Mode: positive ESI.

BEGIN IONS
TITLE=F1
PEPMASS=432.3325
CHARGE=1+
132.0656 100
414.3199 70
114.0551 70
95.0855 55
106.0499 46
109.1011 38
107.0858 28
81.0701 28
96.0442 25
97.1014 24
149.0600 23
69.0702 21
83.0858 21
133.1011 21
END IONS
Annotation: Small ions: 133.1011 C10H13+, 132.0656 C5H10NO3+, 114.0551 C5H8NO2+, 109.1011 C8H13+, 107.0858 C8H11+, 106.0499 C3H8NO3+, 97.1014 C7H13+, 96.0442 C5H6NO+, 95.0855 C7H11+, 83.0858 C6H11+, 81.0701 C6H9+, 69.0702 C5H9+. Formula: undetermined. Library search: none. Retention time: 6.3 min.

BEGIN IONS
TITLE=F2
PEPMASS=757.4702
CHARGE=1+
89.0599 100 C4H9O2+ (*CCOCCO)
757.4704 88 C38H70NaO13+ precursor
133.0862 48 C6H13O3+ (*CCOCCOCCO)
87.0444 35 C4H7O2+
95.0856 28 C7H11+
227.1286 16 C12H19O4+
71.0858 16 C5H11+ (*CC(C)(C)C)
81.0338 16 C5H5O+
125.0962 16
81.0702 15 C6H9+
189.1120 14 C9H17O4+
97.1011 14 C7H13+
121.1011 12
107.0852 12 C8H11+
END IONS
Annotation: [M+Na]+ of C38H70O13, probably CC(C)(C)CC(C)(C)c1ccc(OCCOCCOCCOCCOCCOCCOCCOCCOCCOCCOCCOCCO)cc1. This ion alone may not settle the call. Retention time: 6.4 min.

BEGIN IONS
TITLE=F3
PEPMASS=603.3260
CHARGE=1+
505.3503 100 C28H50NaO6+
120.9662 29
125.0963 26
97.1012 26 C7H13+
603.3269 24 C28H53NaO10P+ precursor
227.1277 20 C12H19O4+
506.3526 14
95.0858 12 C7H11+
57.0705 12 C4H9+
189.1115 12 C9H17O4+
83.0856 11 C6H11+
71.0859 11 C5H11+
81.0700 9 C6H9+
483.3665 9 C26H52NaO6+
END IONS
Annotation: Likely the lipid PA 25:1;O2 (C28H53O10P, [M+Na]+). This ion alone may not settle the call. Retention time: 7.5 min.

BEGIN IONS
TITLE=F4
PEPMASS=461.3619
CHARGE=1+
89.0598 100
71.0859 43 C5H11+
133.0860 43
413.3420 39 C28H45O2+
57.0704 39 C4H9+
81.0702 37 C6H9+
95.0856 31 C7H11+
153.0908 27 C9H13O2+
105.0336 27 C7H5O+
85.1015 26 C6H13+
135.1165 25 C10H15+
69.0702 25 C5H9+
109.1015 23 C8H13+
107.0856 21 C8H11+
END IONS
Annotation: Tentative composition C29H49O4+. Retention time: 7.3 min.
Structure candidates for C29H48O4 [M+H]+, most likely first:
- Lexacalcitol, C=C1C(=CC=C2CCCC3(C)C2CCC3C(C)OCCCC(O)(CC)CC)CC(O)CC1O: 0.32
- CC(=O)OC1C(O)CCC2(C)C3CCC4(C)C(C(C)CCCC(C)C)CCC4C3CC3OC312: 0.10
- CC(=O)OC1CCC2(C)C3CCC4(C)C(C(C)CCCC(C)C)CCC4C3CC(=O)C2(O)C1: 0.03
- something else: 0.55

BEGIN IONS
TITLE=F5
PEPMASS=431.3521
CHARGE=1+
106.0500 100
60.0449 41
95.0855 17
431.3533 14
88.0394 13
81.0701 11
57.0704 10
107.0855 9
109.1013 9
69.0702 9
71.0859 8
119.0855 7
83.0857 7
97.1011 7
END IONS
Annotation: Tentative composition C28H47O3+. This ion alone may not settle the call. Some main peaks are unassigned, so the spectrum may be mixed. Retention time: 7.5 min.

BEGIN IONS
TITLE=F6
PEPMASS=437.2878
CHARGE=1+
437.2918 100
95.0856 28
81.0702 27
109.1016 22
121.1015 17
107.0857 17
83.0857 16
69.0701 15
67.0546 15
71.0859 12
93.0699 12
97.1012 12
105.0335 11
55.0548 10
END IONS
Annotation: Small ions: 109.1016 C8H13+, 107.0857 C8H11+, 97.1012 C7H13+, 95.0856 C7H11+, 93.0699 C7H9+, 83.0857 C6H11+, 81.0702 C6H9+, 71.0859 C5H11+, 69.0701 C5H9+, 67.0546 C5H7+, 55.0548 C4H7+. Tentative formulas, best first: C23H42NaO6+ (100% of fragment height); C29H41OS+ (100% of fragment height). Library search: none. Retention time: 6.3 min.

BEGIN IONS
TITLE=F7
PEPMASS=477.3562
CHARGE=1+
81.0700 100 C6H9+
95.0855 74 C7H11+
69.0703 38 C5H9+
109.1013 37 C8H13+
71.0858 36 C5H11+
135.1171 36 C10H15+
121.1014 33
395.3325 32 C28H43O+
107.0856 32 C8H11+
57.0704 31 C4H9+
85.1013 31 C6H13+
275.2729 31 C20H35+
459.3508 30
423.3261 30 C29H43O2+
END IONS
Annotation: Tentative composition C29H49O5+. A better scan would help confirm this. Retention time: 7.3 min.

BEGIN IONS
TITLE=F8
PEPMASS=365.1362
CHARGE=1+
365.1364 100 C20H22NaO5+ precursor
95.0857 13 C7H11+
347.2962 10
301.1470 9
81.0700 7 C6H9+
109.1011 7 C8H13+
57.0702 6 C4H9+
69.0702 5 C5H9+
319.1572 5
95.0491 4 C6H7O+
121.1010 4
107.0857 4 C8H11+
119.0854 4 C9H11+
83.0855 4 C6H11+
END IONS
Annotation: Likely formula C20H22O5 ([M+Na]+, ion C20H22NaO5+). Retention time: 7.5 min.

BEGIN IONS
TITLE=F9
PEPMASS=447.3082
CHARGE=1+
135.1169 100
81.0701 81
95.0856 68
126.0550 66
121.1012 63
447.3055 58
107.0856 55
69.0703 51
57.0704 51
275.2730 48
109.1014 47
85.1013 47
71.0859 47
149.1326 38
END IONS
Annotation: Small ions: 149.1326 C11H17+, 135.1169 C10H15+, 126.0550 C6H8NO2+, 109.1014 C8H13+, 107.0856 C8H11+, 95.0856 C7H11+, 85.1013 C6H13+, 81.0701 C6H9+, 71.0859 C5H11+, 69.0703 C5H9+, 57.0704 C4H9+. Formula: undetermined. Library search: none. Retention time: 7.5 min.

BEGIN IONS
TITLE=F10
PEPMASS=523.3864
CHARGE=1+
103.0391 100 C4H7O3+
89.0598 75 C4H9O2+
133.0861 47 C6H13O3+
71.0859 45 C5H11+
57.0704 42 C4H9+
85.1014 28 C6H13+
87.0442 28 C4H7O2+
59.0496 20 C3H7O+
103.0755 18 C5H11O2+
97.1013 13 C7H13+
83.0859 11 C6H11+
95.0856 10 C7H11+
147.0654 10 C6H11O4+
131.0703 8 C6H11O3+
END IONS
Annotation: Likely formula C27H54O9 ([M+H]+, ion C27H55O9+). Retention time: 7.4 min.

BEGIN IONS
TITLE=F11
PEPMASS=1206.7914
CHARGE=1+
89.0598 100 C4H9O2+ (*CCOCCO)
133.0860 49 C6H13O3+ (*CCOCCOCCO)
87.0442 44 C4H7O2+
71.0858 23 C5H11+ (*CCCCC)
85.1013 15 C6H13+ (*CCCCCC)
247.2056 13 C17H27O+ (*CCOc1ccc(CCCCCCCCC)cc1)
291.2318 13 C19H31O2+ (*CCOCCOc1ccc(CCCCCCCCC)cc1)
57.0704 12 C4H9+ (*CCCC)
177.1125 10 C8H17O4+ (*CCOCCOCCOCCO)
131.0703 10 C6H11O3+
121.0648 9 C8H9O+
147.0805 8 C10H11O+
73.0651 6 C4H9O+
175.0968 5 C8H15O4+
END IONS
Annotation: [M+NH4]+ of C59H112O23, probably CCCCCCCCCc1ccc(OCCOCCOCCOCCOCCOCCOCCOCCOCCOCCOCCOCCOCCOCCOCCOCCOCCOCCOCCOCCOCCOCCO)cc1. Retention time: 6.7 min.
Structure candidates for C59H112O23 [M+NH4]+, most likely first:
- CCCCCCCCCc1ccc(OCCOCCOCCOCCOCCOCCOCCOCCOCCOCCOCCOCCOCCOCCOCCOCCOCCOCCOCCOCCOCCOCCO)cc1: 0.70
- something else: 0.30

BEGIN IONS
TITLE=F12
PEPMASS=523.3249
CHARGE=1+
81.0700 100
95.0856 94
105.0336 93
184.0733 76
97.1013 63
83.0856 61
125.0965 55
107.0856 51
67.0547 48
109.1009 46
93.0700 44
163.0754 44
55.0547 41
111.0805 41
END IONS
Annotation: Small ions: 111.0805 C7H11O+, 109.1009 C8H13+, 107.0856 C8H11+, 97.1013 C7H13+, 95.0856 C7H11+, 93.0700 C7H9+, 83.0856 C6H11+, 81.0700 C6H9+, 67.0547 C5H7+, 55.0547 C4H7+. Tentative formulas, best first: C29H47O8+ (100% of fragment height). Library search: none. Retention time: 6.4 min.

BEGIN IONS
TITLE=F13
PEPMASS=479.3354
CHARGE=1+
89.0598 100
71.0859 73 C5H11+
57.0704 70 C4H9+
133.0859 58
461.3259 58 C28H45O5+
85.1012 52 C6H13+
95.0857 43 C7H11+
191.0105 41
69.0702 38 C5H9+
219.0054 34
103.0390 34 C4H7O3+
81.0701 34 C6H9+
415.3188 32
109.1013 32 C8H13+
END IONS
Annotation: Tentative composition C28H47O6+. A better scan would help confirm this. Retention time: 7.4 min.

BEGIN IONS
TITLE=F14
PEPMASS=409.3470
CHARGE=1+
409.3491 100 C29H45O+ precursor
163.0967 39
95.0856 33 C7H11+
57.0704 31 C4H9+
103.0391 29
81.0701 29 C6H9+
69.0703 28 C5H9+
87.0442 28
71.0859 27 C5H11+
109.1013 24 C8H13+
391.3382 23
159.1169 22 C12H15+
147.1172 21 C11H15+
107.0857 21 C8H11+
END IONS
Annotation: Tentative composition C29H45O+. This ion alone may not settle the call. Retention time: 7.4 min.

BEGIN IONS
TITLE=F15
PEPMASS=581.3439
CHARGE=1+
483.3683 100 C28H51O6+
125.0963 81
97.1013 79 C7H13+
227.1279 72 C12H19O4+
189.1124 65 C9H17O4+
57.0704 55 C4H9+
81.0701 49 C6H9+
71.0859 47 C5H11+
95.0856 44 C7H11+
153.0914 37 C9H13O2+
83.0856 37 C6H11+
89.0599 32 C4H9O2+
109.1013 29 C8H13+
55.0547 28 C4H7+
END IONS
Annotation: Likely the lipid PA 25:1;O2 (C28H53O10P, [M+H]+). Retention time: 7.6 min.

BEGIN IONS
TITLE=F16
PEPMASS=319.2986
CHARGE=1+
95.0856 100 C7H11+
81.0701 86 C6H9+
319.2989 81 C22H39O+ precursor
109.1013 56 C8H13+
89.0598 48
67.0546 46 C5H7+
57.0704 34 C4H9+
123.1170 28 C9H15+
121.1013 24
301.2883 23 C22H37+
69.0702 22 C5H9+
83.0857 19 C6H11+
73.0287 17
135.1168 16 C10H15+
END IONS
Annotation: Likely formula C22H40O2 ([M+H-H2O]+, ion C22H39O+). Class: Fatty Acyls. Retention time: 7.3 min.

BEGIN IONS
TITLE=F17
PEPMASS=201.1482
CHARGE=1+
89.0234 100 C3H5O3+
71.0131 61 C3H3O2+
57.0704 33 C4H9+
90.0267 1
END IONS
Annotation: Likely formula C11H20O3 ([M+H]+, ion C11H21O3+). Retention time: 7.3 min.
Structure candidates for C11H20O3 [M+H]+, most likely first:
- octyl 3-oxopropanoate, CCCCCCCCOC(=O)CC=O: 0.11
- butyl 3-butoxyprop-2-enoate, CCCCOC=CC(=O)OCCCC: 0.09
- something else: 0.80

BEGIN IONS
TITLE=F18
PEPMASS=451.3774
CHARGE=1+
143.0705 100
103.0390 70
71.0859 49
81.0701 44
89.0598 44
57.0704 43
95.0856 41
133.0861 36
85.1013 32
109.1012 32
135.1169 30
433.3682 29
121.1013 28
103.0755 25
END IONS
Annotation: Mass differences fit H2O to 433.3682. Small ions: 143.0705 C7H11O3+, 135.1169 C10H15+, 133.0861 C6H13O3+, 109.1012 C8H13+, 103.0755 C5H11O2+, 103.0390 C4H7O3+, 95.0856 C7H11+, 89.0598 C4H9O2+, 85.1013 C6H13+, 81.0701 C6H9+, 71.0859 C5H11+, 57.0704 C4H9+. Often a marker: 133.0861 (polyethylene glycol unit), 89.0598 (polyethylene glycol unit); isomers are possible. Formula: undetermined. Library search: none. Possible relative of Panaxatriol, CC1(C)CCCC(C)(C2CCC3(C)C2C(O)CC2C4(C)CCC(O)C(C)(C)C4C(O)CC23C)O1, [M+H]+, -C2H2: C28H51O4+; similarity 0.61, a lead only. Retention time: 7.4 min.

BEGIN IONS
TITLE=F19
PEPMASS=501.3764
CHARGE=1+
501.3784 100 C26H54NaO7+ precursor
443.3356 12
309.1653 10
81.0701 6 C6H9+
219.1755 6 C15H23O+
60.0449 4
95.0858 3 C7H11+
231.0840 3 C8H16NaO6+
97.1011 3 C7H13+
57.0704 3 C4H9+
149.0593 3 C9H9O2+
71.0859 3 C5H11+
83.0859 3 C6H11+
235.0946 2
END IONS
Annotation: Tentatively 3,6,9,12,15,18-Hexaoxadotriacontan-1-ol, CCCCCCCCCCCCCCOCCOCCOCCOCCOCCOCCO or a related isomer (C26H54O7, [M+Na]+). This ion alone may not settle the call. Retention time: 7.4 min.

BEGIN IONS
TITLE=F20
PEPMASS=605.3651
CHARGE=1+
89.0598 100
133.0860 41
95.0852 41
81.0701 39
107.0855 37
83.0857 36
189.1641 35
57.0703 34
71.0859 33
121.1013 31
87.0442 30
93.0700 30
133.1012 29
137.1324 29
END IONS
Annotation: Small ions: 137.1324 C10H17+, 133.1012 C10H13+, 133.0860 C6H13O3+, 107.0855 C8H11+, 95.0852 C7H11+, 93.0700 C7H9+, 89.0598 C4H9O2+, 87.0442 C4H7O2+, 83.0857 C6H11+, 81.0701 C6H9+, 71.0859 C5H11+, 57.0703 C4H9+. Often a marker: 133.0860 (polyethylene glycol unit), 89.0598 (polyethylene glycol unit); isomers are possible. Tentative formulas, best first: C32H54NaO9+ (100% of fragment height). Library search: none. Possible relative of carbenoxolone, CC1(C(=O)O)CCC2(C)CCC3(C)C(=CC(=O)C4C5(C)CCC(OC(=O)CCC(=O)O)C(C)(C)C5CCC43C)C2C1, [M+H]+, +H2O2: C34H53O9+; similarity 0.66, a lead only. Retention time: 6.4 min.

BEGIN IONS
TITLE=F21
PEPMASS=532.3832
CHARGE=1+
89.0598 100
133.0860 57
57.0704 40 C4H9+ (*C(C)(C)C)
121.0649 40 C8H9O+
277.2161 22 C18H29O2+ (*CCOCCOc1ccc(C(C)(C)CC(C)(C)C)cc1)
165.0913 19 C10H13O2+
233.1903 16 C16H25O+ (*CCOc1ccc(C(C)(C)CC(C)(C)C)cc1)
177.1124 14
87.0442 14 C4H7O2+
403.2332 11 C20H35O8+ (*c1ccc(OCCOCCOCCOCCOCCOCCOCCO)cc1)
147.0805 11 C10H11O+
73.0287 10 C3H5O2+
71.0859 9 C5H11+ (*CC(C)(C)C)
209.1169 7 C12H17O3+
END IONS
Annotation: [M+NH4]+ of C28H50O8, probably CC(C)(C)CC(C)(C)c1ccc(OCCOCCOCCOCCOCCOCCOCCO)cc1. Retention time: 6.5 min.
Structure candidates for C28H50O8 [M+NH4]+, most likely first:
- CC(C)(C)CC(C)(C)c1ccc(OCCOCCOCCOCCOCCOCCOCCO)cc1: 0.76
- something else: 0.24

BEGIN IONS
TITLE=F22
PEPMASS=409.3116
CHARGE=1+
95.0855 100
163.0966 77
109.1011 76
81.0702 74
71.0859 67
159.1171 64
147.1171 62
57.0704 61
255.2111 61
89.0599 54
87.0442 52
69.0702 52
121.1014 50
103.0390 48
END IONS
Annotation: Small ions: 163.0966 C7H15O4+, 159.1171 C12H15+, 147.1171 C11H15+, 109.1011 C8H13+, 103.0390 C4H7O3+, 95.0855 C7H11+, 89.0599 C4H9O2+, 87.0442 C4H7O2+, 81.0702 C6H9+, 71.0859 C5H11+, 69.0702 C5H9+, 57.0704 C4H9+. Often a marker: 89.0599 (polyethylene glycol unit); isomers are possible. Formula: undetermined. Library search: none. Retention time: 7.5 min.

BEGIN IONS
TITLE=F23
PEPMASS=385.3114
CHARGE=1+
89.0598 100
245.1538 40 C16H21O2+
95.0856 37 C7H11+
185.1325 35 C14H17+
57.0704 34 C4H9+
69.0702 33 C5H9+
133.0860 33
81.0701 30 C6H9+
71.0859 30 C5H11+
217.1229 26 C14H17O2+
199.1478 26 C15H19+
73.0287 26 C3H5O2+
109.1012 26 C8H13+
159.1169 25 C12H15+
END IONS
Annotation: Tentative composition C26H41O2+. This ion alone may not settle the call. Retention time: 7.2 min.

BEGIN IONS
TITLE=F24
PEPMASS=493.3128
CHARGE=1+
493.3142 100 C26H46NaO7+ precursor
89.0598 25
121.0650 12 C8H9O+
133.0860 10
73.0288 8 C3H5O2+
87.0442 7 C4H7O2+
93.0700 6 C7H9+
80.0545 5
71.0859 5 C5H11+
95.0858 4 C7H11+
81.0700 4 C6H9+
102.0679 4
57.0703 4 C4H9+
165.0914 3 C10H13O2+
END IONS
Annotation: Tentative composition C26H46NaO7+. This ion alone may not settle the call. Retention time: 6.5 min.

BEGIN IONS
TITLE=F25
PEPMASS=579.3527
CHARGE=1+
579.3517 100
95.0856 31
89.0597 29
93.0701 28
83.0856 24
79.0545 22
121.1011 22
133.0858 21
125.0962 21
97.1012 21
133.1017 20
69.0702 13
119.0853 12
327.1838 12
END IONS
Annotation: Tentative formulas, best first: C32H51O9+ (92% of fragment height). Assuming C32H51O9+: assigned ions: 133.1017 C10H13+, 119.0853 C9H11+, 97.1012 C7H13+, 95.0856 C7H11+, 93.0701 C7H9+, 83.0856 C6H11+, 79.0545 C6H7+, 69.0702 C5H9+. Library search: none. Retention time: 6.3 min.

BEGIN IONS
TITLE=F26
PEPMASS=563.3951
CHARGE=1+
383.3313 100 C27H43O+
81.0701 16 C6H9+
384.3347 13
401.3420 5 C27H45O2+
95.0856 5 C7H11+
107.0492 3
157.1013 3
109.1014 2
135.1169 2
85.0285 2
149.1327 2
71.0857 2
107.0856 2
83.0857 2
END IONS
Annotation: Tentative composition C33H55O7+. Retention time: 7.2 min.

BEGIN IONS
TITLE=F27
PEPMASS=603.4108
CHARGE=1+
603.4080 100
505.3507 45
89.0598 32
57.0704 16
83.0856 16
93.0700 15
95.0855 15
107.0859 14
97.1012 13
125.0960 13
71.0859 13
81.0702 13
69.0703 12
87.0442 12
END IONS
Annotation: Small ions: 107.0859 C8H11+, 97.1012 C7H13+, 95.0855 C7H11+, 93.0700 C7H9+, 89.0598 C4H9O2+, 87.0442 C4H7O2+, 83.0856 C6H11+, 81.0702 C6H9+, 71.0859 C5H11+, 69.0703 C5H9+, 57.0704 C4H9+. Often a marker: 89.0598 (polyethylene glycol unit); isomers are possible. Formula: undetermined. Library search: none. Retention time: 7.5 min.

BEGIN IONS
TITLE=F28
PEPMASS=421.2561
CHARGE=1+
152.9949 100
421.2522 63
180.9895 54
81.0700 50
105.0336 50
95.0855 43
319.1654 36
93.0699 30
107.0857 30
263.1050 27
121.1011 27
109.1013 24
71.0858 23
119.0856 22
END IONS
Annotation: Small ions: 119.0856 C9H11+, 109.1013 C8H13+, 107.0857 C8H11+, 95.0855 C7H11+, 93.0699 C7H9+, 81.0700 C6H9+, 71.0858 C5H11+. Tentative formulas, best first: C22H38NaO6+ (90% of fragment height). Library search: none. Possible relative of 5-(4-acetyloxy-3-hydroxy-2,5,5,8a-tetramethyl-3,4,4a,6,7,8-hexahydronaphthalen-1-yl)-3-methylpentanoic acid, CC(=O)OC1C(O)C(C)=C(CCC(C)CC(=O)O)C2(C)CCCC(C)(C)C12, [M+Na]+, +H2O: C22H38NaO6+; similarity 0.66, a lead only. Retention time: 6.4 min.

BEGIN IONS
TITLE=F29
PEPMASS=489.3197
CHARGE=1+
489.3158 100 C27H46NaO6+ precursor
471.3078 35 C27H44NaO5+
472.3126 6
95.0855 4 C7H11+
END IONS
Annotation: Tentative composition C27H46NaO6+. A better scan would help confirm this. Retention time: 7.2 min.

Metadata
MS platform: Q Exactive
Study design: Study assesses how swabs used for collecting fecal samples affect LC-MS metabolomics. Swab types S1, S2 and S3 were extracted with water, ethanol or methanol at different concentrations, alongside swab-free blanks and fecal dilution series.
Run type: blank
Method: C18 RP-UHPLC Q Exactive positive
Title: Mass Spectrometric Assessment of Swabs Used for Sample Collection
